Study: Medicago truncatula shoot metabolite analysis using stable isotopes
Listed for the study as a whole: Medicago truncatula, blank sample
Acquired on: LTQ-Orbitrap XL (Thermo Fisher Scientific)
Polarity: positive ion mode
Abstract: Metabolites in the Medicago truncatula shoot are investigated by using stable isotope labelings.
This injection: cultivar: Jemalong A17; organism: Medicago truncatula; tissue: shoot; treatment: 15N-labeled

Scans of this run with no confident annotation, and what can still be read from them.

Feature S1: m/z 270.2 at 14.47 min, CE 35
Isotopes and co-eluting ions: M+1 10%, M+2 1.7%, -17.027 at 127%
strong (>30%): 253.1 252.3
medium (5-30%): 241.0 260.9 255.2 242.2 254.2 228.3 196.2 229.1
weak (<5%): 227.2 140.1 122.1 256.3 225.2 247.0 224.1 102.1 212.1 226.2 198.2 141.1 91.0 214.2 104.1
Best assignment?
Tentative composition C10H24NO7+. This spectrum alone may not be enough to confirm it.

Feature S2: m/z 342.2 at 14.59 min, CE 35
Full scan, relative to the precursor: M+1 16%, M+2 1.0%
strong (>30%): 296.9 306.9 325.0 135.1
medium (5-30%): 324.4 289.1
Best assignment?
Tentative composition C14H32NO8+. This spectrum alone may not be enough to confirm it.

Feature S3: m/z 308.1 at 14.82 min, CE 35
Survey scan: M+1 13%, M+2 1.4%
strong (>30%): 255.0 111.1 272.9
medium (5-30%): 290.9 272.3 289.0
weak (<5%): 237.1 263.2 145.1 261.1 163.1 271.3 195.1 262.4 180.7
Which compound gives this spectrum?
Tentative composition C12H22NO8+. This spectrum alone may not be enough to confirm it.

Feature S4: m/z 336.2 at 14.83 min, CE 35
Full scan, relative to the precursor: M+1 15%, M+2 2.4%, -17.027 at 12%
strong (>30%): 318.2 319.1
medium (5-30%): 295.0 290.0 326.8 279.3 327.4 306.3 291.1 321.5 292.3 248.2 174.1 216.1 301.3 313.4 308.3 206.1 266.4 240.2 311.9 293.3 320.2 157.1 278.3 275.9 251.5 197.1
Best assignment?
Tentative composition C14H26NO8+. This spectrum alone may not be enough to confirm it.

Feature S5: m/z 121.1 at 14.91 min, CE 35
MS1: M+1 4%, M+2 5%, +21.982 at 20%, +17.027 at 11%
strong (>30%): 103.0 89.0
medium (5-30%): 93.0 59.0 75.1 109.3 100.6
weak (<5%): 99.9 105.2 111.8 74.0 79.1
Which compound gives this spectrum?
Tentative composition C5H13O3+. This spectrum alone may not be enough to confirm it.

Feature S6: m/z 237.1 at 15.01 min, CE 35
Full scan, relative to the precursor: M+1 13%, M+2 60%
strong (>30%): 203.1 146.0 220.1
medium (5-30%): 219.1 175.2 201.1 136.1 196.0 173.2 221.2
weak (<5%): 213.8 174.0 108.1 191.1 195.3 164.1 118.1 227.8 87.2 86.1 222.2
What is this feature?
Tentative composition C11H13N2O4+. This spectrum alone may not be enough to confirm it.

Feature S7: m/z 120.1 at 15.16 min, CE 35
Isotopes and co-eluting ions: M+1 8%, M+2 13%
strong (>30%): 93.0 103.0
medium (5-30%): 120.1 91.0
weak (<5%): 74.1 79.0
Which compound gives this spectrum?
Tentative composition C8H10N+. This spectrum alone may not be enough to confirm it.

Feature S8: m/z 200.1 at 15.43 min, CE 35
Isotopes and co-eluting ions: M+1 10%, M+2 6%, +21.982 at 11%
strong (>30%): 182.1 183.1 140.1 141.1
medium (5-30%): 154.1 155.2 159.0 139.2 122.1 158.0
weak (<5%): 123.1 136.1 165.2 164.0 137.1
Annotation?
Tentative composition C9H14NO4+. This spectrum alone may not be enough to confirm it.

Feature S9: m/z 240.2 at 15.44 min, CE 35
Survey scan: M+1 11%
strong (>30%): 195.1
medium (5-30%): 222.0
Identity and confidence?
Tentative composition C10H26NO5+. This spectrum alone may not be enough to confirm it.

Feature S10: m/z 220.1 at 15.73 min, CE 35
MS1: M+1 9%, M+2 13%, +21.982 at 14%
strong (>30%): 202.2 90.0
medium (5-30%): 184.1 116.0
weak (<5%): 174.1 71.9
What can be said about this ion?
Tentative composition C9H18NO5+. This spectrum alone may not be enough to confirm it.

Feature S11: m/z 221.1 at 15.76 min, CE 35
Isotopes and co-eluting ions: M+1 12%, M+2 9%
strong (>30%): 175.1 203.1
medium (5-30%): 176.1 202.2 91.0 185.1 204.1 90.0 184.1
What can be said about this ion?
Tentative composition C11H13N2O3+. This spectrum alone may not be enough to confirm it.

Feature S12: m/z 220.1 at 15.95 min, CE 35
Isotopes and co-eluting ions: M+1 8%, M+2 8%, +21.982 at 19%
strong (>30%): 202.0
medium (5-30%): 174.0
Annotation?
Tentative composition C8H14NO6+. This spectrum alone may not be enough to confirm it. Estimated probability 0.67.

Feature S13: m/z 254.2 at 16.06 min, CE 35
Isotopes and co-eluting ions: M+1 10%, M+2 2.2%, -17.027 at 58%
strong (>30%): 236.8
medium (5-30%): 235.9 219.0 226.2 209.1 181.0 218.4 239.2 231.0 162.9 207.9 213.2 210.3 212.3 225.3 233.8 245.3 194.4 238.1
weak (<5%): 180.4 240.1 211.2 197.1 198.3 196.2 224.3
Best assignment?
Tentative composition C10H24NO6+. This spectrum alone may not be enough to confirm it.

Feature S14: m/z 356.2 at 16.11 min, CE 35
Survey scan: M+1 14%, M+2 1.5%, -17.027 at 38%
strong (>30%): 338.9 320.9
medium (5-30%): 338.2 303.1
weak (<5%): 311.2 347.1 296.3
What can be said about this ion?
Tentative composition C13H26NO10+. This spectrum alone may not be enough to confirm it.

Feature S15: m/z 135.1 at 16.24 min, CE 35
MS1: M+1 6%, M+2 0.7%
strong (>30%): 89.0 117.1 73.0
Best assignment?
Tentative composition C6H15O3+. This spectrum alone may not be enough to confirm it.

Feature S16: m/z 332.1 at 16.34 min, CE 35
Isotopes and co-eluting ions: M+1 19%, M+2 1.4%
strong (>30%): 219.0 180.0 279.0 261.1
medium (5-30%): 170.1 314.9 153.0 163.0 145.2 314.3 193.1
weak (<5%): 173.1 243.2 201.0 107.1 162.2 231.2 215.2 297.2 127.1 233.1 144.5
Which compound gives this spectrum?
Tentative composition C14H22NO8+. This spectrum alone may not be enough to confirm it.

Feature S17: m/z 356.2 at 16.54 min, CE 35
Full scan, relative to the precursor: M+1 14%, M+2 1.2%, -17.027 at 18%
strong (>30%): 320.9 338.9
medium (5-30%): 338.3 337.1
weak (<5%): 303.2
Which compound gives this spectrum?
Tentative composition C13H26NO10+. This spectrum alone may not be enough to confirm it.

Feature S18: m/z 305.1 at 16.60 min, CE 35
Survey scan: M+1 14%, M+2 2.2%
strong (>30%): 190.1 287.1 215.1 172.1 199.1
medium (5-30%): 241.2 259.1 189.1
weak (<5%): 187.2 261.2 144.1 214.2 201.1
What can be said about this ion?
Tentative composition C14H13N2O6+. This spectrum alone may not be enough to confirm it.

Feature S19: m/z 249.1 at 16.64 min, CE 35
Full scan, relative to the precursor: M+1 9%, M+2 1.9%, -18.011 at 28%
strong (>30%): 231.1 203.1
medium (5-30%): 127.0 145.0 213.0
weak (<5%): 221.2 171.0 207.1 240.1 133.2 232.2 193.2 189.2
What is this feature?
Tentative composition C9H13O8+. This spectrum alone may not be enough to confirm it.
